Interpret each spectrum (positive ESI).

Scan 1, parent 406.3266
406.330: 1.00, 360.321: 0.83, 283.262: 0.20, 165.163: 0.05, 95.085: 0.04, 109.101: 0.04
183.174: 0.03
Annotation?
Precursor loses CH2O2 to 360.321. Low-mass fragments fit 165.163 C12H21+. Formula candidates: C23H45NNaO3+, score 0.08. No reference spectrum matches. Retention time: 11.3 min.

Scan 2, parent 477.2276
477.228: 1.00 C20H38NaO11+ precursor, 327.175: 0.30 C15H28NaO6+, 447.217: 0.26 C19H36NaO10+ (loss of CH2O), 417.207: 0.20 C18H34NaO9+ (loss of C2H4O2), 387.196: 0.11 C17H32NaO8+ (loss of C3H6O3), 263.086: 0.08
245.062: 0.08 C8H14NaO7+, 389.303: 0.06, 357.186: 0.06 C16H30NaO7+, 185.153: 0.06 C11H21O2+
Identity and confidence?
Best ion formula, uncertain: C20H38NaO11+. Retention time: 11.6 min.

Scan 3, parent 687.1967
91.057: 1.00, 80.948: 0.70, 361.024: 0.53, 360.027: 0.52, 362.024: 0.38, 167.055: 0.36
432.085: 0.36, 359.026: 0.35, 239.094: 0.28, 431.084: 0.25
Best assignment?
No formula scored well. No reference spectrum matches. Retention time: 12.9 min.

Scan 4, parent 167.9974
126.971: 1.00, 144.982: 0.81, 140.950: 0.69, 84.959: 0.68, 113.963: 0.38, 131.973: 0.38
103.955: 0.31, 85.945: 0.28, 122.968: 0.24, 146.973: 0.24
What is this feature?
Reads as inorganic or metal-containing ion. Retention time: 13.2 min.

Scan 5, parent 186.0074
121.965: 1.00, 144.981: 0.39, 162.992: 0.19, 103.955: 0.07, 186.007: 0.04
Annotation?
Reads as inorganic or metal-containing ion. Retention time: 12.7 min.

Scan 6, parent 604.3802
177.126: 1.00 C12H17O+ (*Cc1cc(C)c(O)c(C(C)(C)C)c1), 263.163: 0.65 C16H23O3+ (*CCOC(=O)CCc1cc(C)c(O)c(C(C)(C)C)c1), 207.100: 0.57 C12H15O3+, 87.044: 0.34 C4H7O2+, 121.064: 0.17 C8H9O+, 163.074: 0.12 C10H11O2+
219.137: 0.08 C14H19O2+ (*C(=O)CCc1cc(C)c(O)c(C(C)(C)C)c1)
Annotation?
Likely Cc1cc(CCC(=O)OCCOCCOCCOC(=O)CCc2cc(C)c(O)c(C(C)(C)C)c2)cc(C(C)(C)C)c1O (C34H50O8, [M+NH4]+). Retention time: 11.9 min.
Chance of each structure for C34H50O8 [M+NH4]+: Cc1cc(CCC(=O)OCCOCCOCCOC(=O)CCc2cc(C)c(O)c(C(C)(C)C)c2)cc(C(C)(C)C)c1O 85% | other 15%

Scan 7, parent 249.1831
161.095: 1.00 C11H13O+ (loss of C5H12O), 150.067: 0.54 C9H10O2+•, 160.123: 0.21 C12H16+•, 249.183: 0.21 C16H25O2+ precursor, 176.118: 0.12 C12H16O+•, 133.101: 0.08 C10H13+
118.077: 0.07, 133.064: 0.06 C9H9O+, 145.100: 0.04 C11H13+
What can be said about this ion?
Ion C16H25O2+, likely [M+H]+ of C16H24O2; structure open. Retention time: 11.8 min.

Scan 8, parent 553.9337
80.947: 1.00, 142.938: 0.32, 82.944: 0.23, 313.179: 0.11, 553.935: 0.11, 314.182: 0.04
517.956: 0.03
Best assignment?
Reads as inorganic or metal-containing ion. Retention time: 12.9 min.

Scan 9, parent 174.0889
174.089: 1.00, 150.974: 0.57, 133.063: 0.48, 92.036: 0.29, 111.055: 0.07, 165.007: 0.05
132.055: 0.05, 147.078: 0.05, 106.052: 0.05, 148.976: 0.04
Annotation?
Low-mass fragments fit 132.055 C7H6N3+. No formula scored well. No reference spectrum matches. Retention time: 12.9 min.

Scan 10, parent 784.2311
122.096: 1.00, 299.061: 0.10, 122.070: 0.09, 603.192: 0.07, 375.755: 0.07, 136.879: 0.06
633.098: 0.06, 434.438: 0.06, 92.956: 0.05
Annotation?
Low-mass fragments fit 122.096 C8H12N+, 122.070 C6H8N3+. No formula scored well. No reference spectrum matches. Retention time: 12.3 min.

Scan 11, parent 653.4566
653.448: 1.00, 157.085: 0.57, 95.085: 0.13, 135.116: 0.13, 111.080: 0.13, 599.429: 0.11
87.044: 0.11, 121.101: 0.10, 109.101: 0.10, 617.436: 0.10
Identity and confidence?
Precursor loses 2 H2O to 617.436. Low-mass fragments fit 157.085 C8H13O3+, 135.116 C10H15+, 121.101 C9H13+, 111.080 C7H11O+, 109.101 C8H13+, 95.085 C7H11+, 87.044 C4H7O2+. No formula scored well. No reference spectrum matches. Retention time: 11.6 min.

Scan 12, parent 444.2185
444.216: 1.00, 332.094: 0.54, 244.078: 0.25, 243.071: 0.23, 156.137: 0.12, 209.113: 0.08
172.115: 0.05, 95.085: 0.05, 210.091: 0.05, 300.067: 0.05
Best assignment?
Low-mass fragments fit 156.137 C9H18NO+, 95.085 C7H11+. No formula scored well. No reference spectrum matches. Retention time: 11.3 min.

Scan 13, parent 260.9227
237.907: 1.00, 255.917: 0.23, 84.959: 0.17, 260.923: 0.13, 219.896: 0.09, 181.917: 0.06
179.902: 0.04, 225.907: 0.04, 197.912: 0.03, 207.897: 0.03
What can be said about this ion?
Reads as inorganic or metal-containing ion. Retention time: 13.3 min.

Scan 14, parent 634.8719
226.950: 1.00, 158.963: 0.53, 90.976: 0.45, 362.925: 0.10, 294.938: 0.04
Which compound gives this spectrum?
Reads as inorganic or metal-containing ion. Retention time: 12.7 min.

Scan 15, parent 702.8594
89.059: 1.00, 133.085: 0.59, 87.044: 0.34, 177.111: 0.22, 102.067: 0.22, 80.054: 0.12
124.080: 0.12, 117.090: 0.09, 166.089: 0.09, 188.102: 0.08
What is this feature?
Low-mass fragments fit 133.085 C6H13O3+, 117.090 C6H13O2+, 89.059 C4H9O2+, 87.044 C4H7O2+. Often a marker: 133.085 (polyethylene glycol unit), 89.059 (polyethylene glycol unit); isomers are possible. No formula scored well. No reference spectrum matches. Retention time: 13.1 min.

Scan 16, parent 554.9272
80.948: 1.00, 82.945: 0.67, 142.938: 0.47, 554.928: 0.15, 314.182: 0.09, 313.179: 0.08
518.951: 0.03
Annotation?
Reads as inorganic or metal-containing ion. Retention time: 12.8 min.

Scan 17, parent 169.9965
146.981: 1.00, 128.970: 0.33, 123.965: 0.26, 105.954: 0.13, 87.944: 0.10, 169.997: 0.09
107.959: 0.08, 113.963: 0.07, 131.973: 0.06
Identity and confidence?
Reads as inorganic or metal-containing ion. Retention time: 13.5 min.

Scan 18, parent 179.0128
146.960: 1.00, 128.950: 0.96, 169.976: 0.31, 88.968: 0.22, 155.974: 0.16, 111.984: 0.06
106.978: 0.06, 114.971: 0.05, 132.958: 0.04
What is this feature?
Reads as inorganic or metal-containing ion. Retention time: 13.3 min.

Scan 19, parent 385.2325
385.232: 1.00 C22H34NaO4+ precursor, 95.085: 0.12 C7H11+, 109.100: 0.11 C8H13+, 121.100: 0.10 C9H13+, 81.070: 0.09 C6H9+, 135.116: 0.08 C10H15+
159.116: 0.08 C12H15+, 107.085: 0.07 C8H11+, 133.101: 0.07 C10H13+, 367.334: 0.07
What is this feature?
Best ion formula, uncertain: C22H34NaO4+. Retention time: 11.4 min.

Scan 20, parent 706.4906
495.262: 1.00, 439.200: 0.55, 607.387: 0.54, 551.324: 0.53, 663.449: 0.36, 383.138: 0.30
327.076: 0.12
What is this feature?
Formula candidates: C44H69NO4P+, score 0.09. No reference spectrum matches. Retention time: 12.2 min.

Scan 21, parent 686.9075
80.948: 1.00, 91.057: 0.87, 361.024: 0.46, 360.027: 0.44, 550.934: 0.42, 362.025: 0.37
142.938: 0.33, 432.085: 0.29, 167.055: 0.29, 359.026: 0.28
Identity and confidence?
No formula scored well. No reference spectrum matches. Retention time: 12.9 min.

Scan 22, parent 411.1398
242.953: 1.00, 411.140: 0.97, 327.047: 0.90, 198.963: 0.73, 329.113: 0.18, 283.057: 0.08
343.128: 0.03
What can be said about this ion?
Formula candidates: C17H24N4O6P+, score 0.11. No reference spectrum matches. Retention time: 12.7 min.

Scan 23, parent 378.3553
89.059: 1.00, 151.096: 0.85 C6H15O4+, 133.085: 0.27, 85.101: 0.26 C6H13+, 361.328: 0.19 C21H45O4+ (loss of NH3), 107.070: 0.08 C4H11O3+
97.101: 0.05 C7H13+, 145.122: 0.03, 83.085: 0.03
Annotation?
[M+NH4]+ of C21H44O4; a weak lead is 2-[2-(2-pentadecoxyethoxy)ethoxy]ethanol, CCCCCCCCCCCCCCCOCCOCCOCCO or something close to it. Retention time: 11.4 min.
Chance of each structure for C21H44O4 [M+NH4]+: 2-[2-(2-pentadecoxyethoxy)ethoxy]ethanol, CCCCCCCCCCCCCCCOCCOCCOCCO 66% | other 34%

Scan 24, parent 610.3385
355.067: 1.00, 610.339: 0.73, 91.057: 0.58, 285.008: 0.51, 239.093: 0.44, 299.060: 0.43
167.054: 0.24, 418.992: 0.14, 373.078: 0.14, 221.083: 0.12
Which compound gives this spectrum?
Reads as siloxane background ion. Retention time: 11.8 min.

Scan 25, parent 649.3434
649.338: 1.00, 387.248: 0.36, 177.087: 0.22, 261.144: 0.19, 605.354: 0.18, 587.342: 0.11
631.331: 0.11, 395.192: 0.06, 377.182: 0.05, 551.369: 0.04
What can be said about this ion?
Precursor loses CO2 to 605.354. No formula scored well. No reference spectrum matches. Retention time: 11.4 min.

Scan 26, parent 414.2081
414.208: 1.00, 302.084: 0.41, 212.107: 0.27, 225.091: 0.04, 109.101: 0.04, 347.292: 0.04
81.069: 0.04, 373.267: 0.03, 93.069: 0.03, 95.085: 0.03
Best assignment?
Low-mass fragments fit 109.101 C8H13+, 95.085 C7H11+, 93.069 C7H9+, 81.069 C6H9+. No formula scored well. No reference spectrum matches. Retention time: 11.3 min.

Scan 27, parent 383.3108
383.311: 1.00 C21H44NaO4+ precursor, 109.100: 0.33 C8H13+, 271.144: 0.15, 127.111: 0.02 C8H15O+, 81.069: 0.02 C6H9+, 186.156: 0.01
111.116: 0.01 C8H15+, 95.049: 0.01 C6H7O+, 83.085: 0.01, 95.085: 0.01
Best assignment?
[M+Na]+ of C21H44O4; a weak lead is 2-[2-(2-pentadecoxyethoxy)ethoxy]ethanol, CCCCCCCCCCCCCCCOCCOCCOCCO or something close to it. This ion alone may not settle the call. Retention time: 11.4 min.

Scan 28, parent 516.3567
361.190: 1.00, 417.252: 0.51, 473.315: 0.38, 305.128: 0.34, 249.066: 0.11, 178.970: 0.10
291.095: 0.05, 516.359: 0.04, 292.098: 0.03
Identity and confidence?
Formula candidates: C32H51ClNO2+, score 0.17. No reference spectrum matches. Retention time: 11.7 min.

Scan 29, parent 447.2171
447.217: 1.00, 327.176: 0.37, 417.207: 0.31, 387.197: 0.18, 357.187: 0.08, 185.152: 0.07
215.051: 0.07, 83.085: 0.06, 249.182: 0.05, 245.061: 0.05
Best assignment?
Precursor loses CH2O to 417.207, C2H4O2 to 387.197. Low-mass fragments fit 83.085 C6H11+. Formula candidates: C25H35O5S+, score 0.40; C19H36NaO10+, score 0.23. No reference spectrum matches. Retention time: 11.6 min.

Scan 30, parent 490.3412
361.190: 1.00 C21H30O3P+, 417.252: 0.46 C25H38O3P+ (loss of C4H11N), 305.128: 0.38 C17H22O3P+, 473.315: 0.36 C29H46O3P+ (loss of NH3), 249.066: 0.13 C13H14O3P+, 410.319: 0.12
111.116: 0.03, 449.302: 0.03
Annotation?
Best ion formula, uncertain: C29H49NO3P+. Class: Benzene and substituted derivatives. Retention time: 11.7 min.
Chance of each structure for C29H45O3P [M+NH4]+: bis(2,4-ditert-butylphenyl) methyl phosphite, COP(Oc1ccc(C(C)(C)C)cc1C(C)(C)C)Oc1ccc(C(C)(C)C)cc1C(C)(C)C 30% | CC(C)(C)c1ccc(OP(C)(=O)Oc2ccc(C(C)(C)C)cc2C(C)(C)C)c(C(C)(C)C)c1 11% | other 59%

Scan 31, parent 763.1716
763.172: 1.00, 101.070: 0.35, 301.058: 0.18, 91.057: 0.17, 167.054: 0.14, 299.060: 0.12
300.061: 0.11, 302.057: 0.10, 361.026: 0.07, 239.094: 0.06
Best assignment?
Low-mass fragments fit 101.070 C4H9N2O+. No formula scored well. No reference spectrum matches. Retention time: 12.3 min.

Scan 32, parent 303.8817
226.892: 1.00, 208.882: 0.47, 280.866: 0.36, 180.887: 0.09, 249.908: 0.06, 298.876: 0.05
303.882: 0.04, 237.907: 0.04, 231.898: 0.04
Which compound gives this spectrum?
Reads as inorganic or metal-containing ion. Retention time: 13.3 min.

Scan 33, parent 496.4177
89.059: 1.00, 133.085: 0.55, 479.391: 0.20 C26H55O7+ (loss of NH3), 85.101: 0.18 C6H13+, 283.173: 0.18 C12H27O7+, 177.111: 0.18
165.090: 0.13 C10H13O2+, 97.101: 0.06 C7H13+, 285.277: 0.05, 117.090: 0.04 C6H13O2+
Which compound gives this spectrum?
[M+NH4]+ of C26H54O7; a weak lead is 3,6,9,12,15,18-Hexaoxadotriacontan-1-ol, CCCCCCCCCCCCCCOCCOCCOCCOCCOCCOCCO or something close to it. Class: Organooxygen compounds. Retention time: 11.2 min.
Chance of each structure for C26H54O7 [M+NH4]+: 3,6,9,12,15,18-Hexaoxadotriacontan-1-ol, CCCCCCCCCCCCCCOCCOCCOCCOCCOCCOCCO 58% | other 42%

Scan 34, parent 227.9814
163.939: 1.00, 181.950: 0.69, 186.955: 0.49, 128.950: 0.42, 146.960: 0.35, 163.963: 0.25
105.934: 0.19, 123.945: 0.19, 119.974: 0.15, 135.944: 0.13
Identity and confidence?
Reads as inorganic or metal-containing ion. Retention time: 13.2 min.

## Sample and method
Source given for the study: environmental samples
Mass spectrometer: Q Exactive
Preparation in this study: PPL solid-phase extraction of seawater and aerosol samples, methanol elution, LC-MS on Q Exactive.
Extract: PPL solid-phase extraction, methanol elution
Time: bloom 1
Study: IIN - MART2018 Sea Spray Aerosol
Tags: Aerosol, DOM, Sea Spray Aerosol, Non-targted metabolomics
